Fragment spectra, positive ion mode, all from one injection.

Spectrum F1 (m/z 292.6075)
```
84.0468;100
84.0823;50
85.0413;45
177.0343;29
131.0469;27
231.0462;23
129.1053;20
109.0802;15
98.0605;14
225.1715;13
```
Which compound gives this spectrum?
By mass alone: 85.0413 C3H5N2O+, 84.0823 C5H10N+. Commonly read as 84.0823 (lysine or pipecolate immonium), though other structures fit. No confident formula. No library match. Retention 2.2 min.

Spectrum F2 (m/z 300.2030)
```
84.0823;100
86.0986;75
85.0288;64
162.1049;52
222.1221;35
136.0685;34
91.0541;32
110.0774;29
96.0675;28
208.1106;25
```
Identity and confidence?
By mass alone: 85.0288 C4H5O2+, 84.0823 C5H10N+. Commonly read as 84.0823 (lysine or pipecolate immonium), though other structures fit. No confident formula. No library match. Retention 2.2 min.

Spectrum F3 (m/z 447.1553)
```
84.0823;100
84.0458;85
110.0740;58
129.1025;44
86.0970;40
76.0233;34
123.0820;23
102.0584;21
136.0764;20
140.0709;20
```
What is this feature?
By mass alone: 123.0820 C8H11O+, 86.0970 C5H12N+, 84.0823 C5H10N+, 84.0458 C4H6NO+. Commonly read as 86.0970 (leucine or isoleucine immonium), 84.0823 (lysine or pipecolate immonium), 84.0458 (glutamate or glutamine fragment), though other structures fit. No confident formula. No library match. Retention 2.2 min.

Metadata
Organism: Mus musculus
MS platform: maXis
Health: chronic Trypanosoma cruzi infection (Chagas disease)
Material: heart tissue
Study: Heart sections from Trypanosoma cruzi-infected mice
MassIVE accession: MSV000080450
